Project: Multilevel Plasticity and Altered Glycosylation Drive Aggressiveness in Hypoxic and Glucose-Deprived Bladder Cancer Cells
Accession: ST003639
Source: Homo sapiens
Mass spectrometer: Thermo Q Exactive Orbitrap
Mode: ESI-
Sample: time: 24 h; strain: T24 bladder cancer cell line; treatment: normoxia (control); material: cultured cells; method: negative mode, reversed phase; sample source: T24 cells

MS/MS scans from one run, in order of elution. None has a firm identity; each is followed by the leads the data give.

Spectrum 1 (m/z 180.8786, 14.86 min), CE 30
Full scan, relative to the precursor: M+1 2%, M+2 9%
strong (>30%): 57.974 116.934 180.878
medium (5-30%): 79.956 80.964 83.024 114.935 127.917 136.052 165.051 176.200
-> Likely inorganic or metal-containing ion.

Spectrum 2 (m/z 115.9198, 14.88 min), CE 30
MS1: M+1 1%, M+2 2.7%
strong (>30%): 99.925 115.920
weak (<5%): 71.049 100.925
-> Likely inorganic or metal-containing ion.

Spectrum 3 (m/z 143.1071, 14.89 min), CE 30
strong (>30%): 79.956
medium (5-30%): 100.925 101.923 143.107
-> Likely inorganic or metal-containing ion. The spectrum may be mixed.

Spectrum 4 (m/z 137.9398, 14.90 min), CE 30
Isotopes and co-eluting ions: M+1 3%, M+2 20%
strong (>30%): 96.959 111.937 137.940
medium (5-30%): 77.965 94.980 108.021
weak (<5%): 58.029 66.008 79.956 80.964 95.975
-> Likely inorganic or metal-containing ion.

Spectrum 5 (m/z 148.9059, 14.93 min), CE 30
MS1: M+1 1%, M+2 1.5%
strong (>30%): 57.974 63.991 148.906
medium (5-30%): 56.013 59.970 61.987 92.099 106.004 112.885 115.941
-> Likely inorganic or metal-containing ion.

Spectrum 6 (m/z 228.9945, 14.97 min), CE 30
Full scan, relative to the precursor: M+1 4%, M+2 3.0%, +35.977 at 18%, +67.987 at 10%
strong (>30%): 112.985 [C2F3O2-] 165.068
medium (5-30%): 68.994 [CF3-] 83.117 110.844 165.037 182.989 [C3HF6O2- (loss of CH2O2)] 215.945
-> Ion formula probably C4H3F6O4-. This scan alone may not settle the call.

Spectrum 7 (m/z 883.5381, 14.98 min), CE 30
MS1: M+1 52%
strong (>30%): 78.958 [O3P-] 241.013 281.250 [C18H33O2-]
medium (5-30%): 89.090 96.969 [H2O4P-] 132.865 152.995 [C3H6O5P-] 165.068 [C6H14O3P-] 169.054 171.969 186.850 191.999 406.120 432.005 562.592 665.202 696.736 809.301
-> C47H80O13P-; most likely C47H81O13P as [M-H]-. No structure assigned. Likely class: Glycerophospholipids.

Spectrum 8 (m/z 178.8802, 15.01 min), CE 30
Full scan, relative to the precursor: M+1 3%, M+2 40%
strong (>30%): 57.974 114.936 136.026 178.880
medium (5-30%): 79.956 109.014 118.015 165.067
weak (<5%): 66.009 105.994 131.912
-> Likely inorganic or metal-containing ion.

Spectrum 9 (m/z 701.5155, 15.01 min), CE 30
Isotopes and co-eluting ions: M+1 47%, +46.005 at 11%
strong (>30%): 255.234 281.249 [C18H33O2-]
medium (5-30%): 75.910 78.958 [O3P-] 156.815 165.074 197.986 237.115 240.211 432.020 479.532 660.239 660.336
weak (<5%): 82.067 126.837 165.062
-> C39H74O8P-; most likely C39H75O8P as [M-H]-. No structure assigned. This scan alone may not settle the call.
Structure candidates for C39H75O8P [M-H]-, most likely first: 24% CCCCCCCCC=CCCCCCCCC(=O)OCC(COP(=O)(O)OCC)OC(=O)CCCCCCCCCCCCCCC | 14% 1-palmitoyl-2-oleoyl-glycero-3-phosphoethanol, CCCCCCCCC=CCCCCCCCC(=O)OC(COC(=O)CCCCCCCCCCCCCCC)COP(=O)(O)OCC | 10% CCCCCC=CCCCCCCCCCCC(=O)OC(COC(=O)CCCCCCCCCCCCCCC)COP(=O)(O)OCC | 52% not listed

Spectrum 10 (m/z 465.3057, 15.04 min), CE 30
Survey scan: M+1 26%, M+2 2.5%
strong (>30%): 96.959 [HO4S-] 465.306 [C27H45O4S- precursor]
medium (5-30%): 79.956 80.087 165.076 165.123 174.877 400.793
weak (<5%): 116.897
-> Tentatively cholesterol sulfate, CC(C)CCCC(C)C1CCC2C3CC=C4CC(OS(=O)(=O)O)CCC4(C)C3CCC12C or a related isomer (C27H46O4S, [M-H]-). Likely class: Steroids and steroid derivatives.
Structure candidates for C27H46O4S [M-H]-, most likely first: 39% cholesterol sulfate, CC(C)CCCC(C)C1CCC2C3CC=C4CC(OS(=O)(=O)O)CCC4(C)C3CCC12C | 6% CC(CCC(C)(C)C)C1CCC2C3CC=C4CC(OS(=O)(=O)O)CCC4(C)C3CCC12C | 5% CC(C)CCCC(C)C1CCC2C3CC=C4C(OS(=O)(=O)O)CCCC4(C)C3CCC12C | 4% CC(C)CCCC(C)C1CC2C3CC=C4CC(OS(=O)(=O)O)CCC4(C)C3CCC2(C)C1 | 46% not listed

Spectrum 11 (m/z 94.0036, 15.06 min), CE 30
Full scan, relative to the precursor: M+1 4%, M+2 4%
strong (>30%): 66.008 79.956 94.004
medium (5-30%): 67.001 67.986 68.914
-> Likely inorganic or metal-containing ion. This scan alone may not settle the call.

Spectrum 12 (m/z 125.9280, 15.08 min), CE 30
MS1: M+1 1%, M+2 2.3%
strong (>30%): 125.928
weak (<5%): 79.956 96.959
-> Likely inorganic or metal-containing ion. This scan alone may not settle the call.

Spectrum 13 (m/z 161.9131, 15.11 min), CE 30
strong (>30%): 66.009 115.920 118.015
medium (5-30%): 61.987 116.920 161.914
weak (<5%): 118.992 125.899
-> Likely inorganic or metal-containing ion. The spectrum may be mixed.

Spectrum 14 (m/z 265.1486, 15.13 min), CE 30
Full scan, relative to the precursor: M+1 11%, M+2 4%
strong (>30%): 96.959 [HO4S-] 265.149 [C12H25O4S- precursor]
medium (5-30%): 155.084 161.043 165.071
-> C12H25O4S-; most likely C12H26O4S as [M-H]-. No structure assigned. Likely class: Organic sulfuric acids and derivatives.
Structure candidates for C12H26O4S [M-H]-, most likely first: 30% Dodecyl sulfate, CCCCCCCCCCCCOS(=O)(=O)O | 5% dodecan-5-yl hydrogen sulfate, CCCCCCCC(CCCC)OS(=O)(=O)O | 4% dodecan-4-yl hydrogen sulfate, CCCCCCCCC(CCC)OS(=O)(=O)O | 3% dodecan-6-yl hydrogen sulfate, CCCCCCC(CCCCC)OS(=O)(=O)O | 58% not listed

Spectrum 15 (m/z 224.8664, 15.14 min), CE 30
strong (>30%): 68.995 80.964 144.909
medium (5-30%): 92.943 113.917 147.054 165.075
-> Likely inorganic or metal-containing ion.

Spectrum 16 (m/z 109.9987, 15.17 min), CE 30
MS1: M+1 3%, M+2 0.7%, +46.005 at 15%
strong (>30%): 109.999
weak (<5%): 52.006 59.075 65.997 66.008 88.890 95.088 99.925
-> Likely inorganic or metal-containing ion. This scan alone may not settle the call.

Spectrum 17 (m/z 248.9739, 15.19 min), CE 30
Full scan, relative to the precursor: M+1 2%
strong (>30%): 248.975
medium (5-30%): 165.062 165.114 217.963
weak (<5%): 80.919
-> Likely inorganic or metal-containing ion. This scan alone may not settle the call.

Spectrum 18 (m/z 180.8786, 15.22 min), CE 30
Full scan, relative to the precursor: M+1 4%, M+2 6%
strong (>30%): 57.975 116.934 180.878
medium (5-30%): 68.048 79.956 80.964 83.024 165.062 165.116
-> Likely inorganic or metal-containing ion.

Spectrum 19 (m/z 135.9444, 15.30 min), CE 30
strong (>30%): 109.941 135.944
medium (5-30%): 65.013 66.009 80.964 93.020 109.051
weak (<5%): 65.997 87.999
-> Likely inorganic or metal-containing ion. This scan alone may not settle the call. The spectrum may be mixed.

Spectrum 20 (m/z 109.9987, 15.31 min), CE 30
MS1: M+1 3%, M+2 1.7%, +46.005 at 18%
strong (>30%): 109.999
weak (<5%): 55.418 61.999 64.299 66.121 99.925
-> Likely inorganic or metal-containing ion. This scan alone may not settle the call.

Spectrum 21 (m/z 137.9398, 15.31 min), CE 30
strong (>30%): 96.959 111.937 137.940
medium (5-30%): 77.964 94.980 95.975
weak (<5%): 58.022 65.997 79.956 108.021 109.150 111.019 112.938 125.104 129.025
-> Likely inorganic or metal-containing ion. The spectrum may be mixed.

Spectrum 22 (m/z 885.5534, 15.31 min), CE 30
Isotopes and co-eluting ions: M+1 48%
strong (>30%): 78.958 [O3P-]
medium (5-30%): 114.067 133.992 152.995 [C3H6O5P-] 159.164 165.078 196.251 241.014 281.250 283.267 432.016 785.770 795.021
-> C47H82O13P-; most likely C47H83O13P as [M-H]-. No structure assigned. Likely class: Glycerophospholipids.

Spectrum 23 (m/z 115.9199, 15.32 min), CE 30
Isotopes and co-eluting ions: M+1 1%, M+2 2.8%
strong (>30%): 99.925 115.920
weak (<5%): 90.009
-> Likely inorganic or metal-containing ion.

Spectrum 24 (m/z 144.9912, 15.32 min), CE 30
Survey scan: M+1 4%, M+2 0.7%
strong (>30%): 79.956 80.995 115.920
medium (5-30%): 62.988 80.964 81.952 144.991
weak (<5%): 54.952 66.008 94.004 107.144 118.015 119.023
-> Likely inorganic or metal-containing ion.

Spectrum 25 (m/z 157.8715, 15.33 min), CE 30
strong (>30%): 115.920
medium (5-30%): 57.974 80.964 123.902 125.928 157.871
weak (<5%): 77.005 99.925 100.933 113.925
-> Likely inorganic or metal-containing ion. The spectrum may be mixed.
